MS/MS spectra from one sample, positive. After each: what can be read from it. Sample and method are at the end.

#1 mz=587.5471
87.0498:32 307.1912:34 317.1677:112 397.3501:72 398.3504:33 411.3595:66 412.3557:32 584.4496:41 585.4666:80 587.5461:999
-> Best ion formula, uncertain: C36H72N2NaO2+. This ion alone may not settle the call. Retention time: 539 s.

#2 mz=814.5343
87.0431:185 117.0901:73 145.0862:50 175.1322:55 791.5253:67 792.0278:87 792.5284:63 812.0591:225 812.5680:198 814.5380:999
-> Low-mass fragments fit 145.0862 C7H13O3+, 87.0431 C4H7O2+. Retention time: 542 s.

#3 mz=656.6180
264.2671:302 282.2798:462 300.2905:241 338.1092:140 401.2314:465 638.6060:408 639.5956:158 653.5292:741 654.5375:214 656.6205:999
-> Best ion formula, uncertain: C40H82NO5+. Retention time: 542 s.

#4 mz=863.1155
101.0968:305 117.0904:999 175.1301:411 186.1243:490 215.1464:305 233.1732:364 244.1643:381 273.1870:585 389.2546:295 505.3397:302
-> Low-mass fragments fit 101.0968 C6H13O+. Retention time: 547 s.

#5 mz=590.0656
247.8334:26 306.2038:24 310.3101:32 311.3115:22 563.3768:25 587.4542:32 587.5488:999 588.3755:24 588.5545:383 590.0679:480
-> Likely inorganic or metal-containing ion. A better scan would help confirm this. Retention time: 548 s.

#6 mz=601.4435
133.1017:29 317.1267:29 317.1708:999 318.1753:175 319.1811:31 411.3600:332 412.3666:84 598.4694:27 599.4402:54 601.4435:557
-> Best ion formula, uncertain: C37H61O6+. A better scan would help confirm this. Some main peaks are unassigned, so the spectrum may be mixed. Retention time: 549 s.

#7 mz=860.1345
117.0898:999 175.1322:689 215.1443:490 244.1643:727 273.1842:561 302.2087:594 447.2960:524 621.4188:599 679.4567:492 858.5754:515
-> No confident match or formula. Retention time: 550 s.

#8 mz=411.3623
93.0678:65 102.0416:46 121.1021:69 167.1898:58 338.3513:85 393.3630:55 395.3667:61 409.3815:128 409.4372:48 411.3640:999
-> The ion is C29H47O+. A better scan would help confirm this. Retention time: 550 s.

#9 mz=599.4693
87.0451:19 163.1491:20 317.1721:98 393.3575:20 411.3634:999[C29H47O+ (loss of C9H16O4)] 412.3665:323 413.3743:23 597.4213:22 597.4682:86 599.4650:38[precursor]
-> Best ion formula, uncertain: C38H63O5+. A better scan would help confirm this. Retention time: 551 s.

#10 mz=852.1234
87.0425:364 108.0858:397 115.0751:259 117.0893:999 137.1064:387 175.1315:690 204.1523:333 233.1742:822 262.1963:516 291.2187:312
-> Low-mass fragments fit 137.1064 C8H13N2+. Retention time: 551 s.

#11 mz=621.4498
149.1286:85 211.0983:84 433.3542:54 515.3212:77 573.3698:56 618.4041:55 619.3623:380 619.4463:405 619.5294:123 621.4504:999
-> Best ion formula, uncertain: C38H62NaO5+. This ion alone may not settle the call. Retention time: 551 s.

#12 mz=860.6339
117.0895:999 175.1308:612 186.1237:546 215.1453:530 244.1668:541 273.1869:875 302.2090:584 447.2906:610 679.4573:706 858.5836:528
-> Not annotated. Retention time: 552 s.

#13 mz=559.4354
87.0417:83 115.0753:85[C6H11O2+] 275.1610:999[C15H24NaO3+] 276.1629:250 277.1651:111 525.3155:68 536.3581:77 557.4088:133 557.4454:87 559.4356:963[precursor]
-> Best ion formula, uncertain: C33H60NaO5+. A better scan would help confirm this. Retention time: 553 s.

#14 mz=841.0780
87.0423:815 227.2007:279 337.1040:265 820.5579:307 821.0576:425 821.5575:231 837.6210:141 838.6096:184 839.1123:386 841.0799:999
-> Unknown. Retention time: 554 s.

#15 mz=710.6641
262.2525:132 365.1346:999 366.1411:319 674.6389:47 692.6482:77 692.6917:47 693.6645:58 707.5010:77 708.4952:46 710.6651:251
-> Best ion formula, uncertain: C44H88NO5+. A better scan would help confirm this. Retention time: 555 s.

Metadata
Acquired on: maXis
Sample: run type: blank
Study: Danone fermentation study
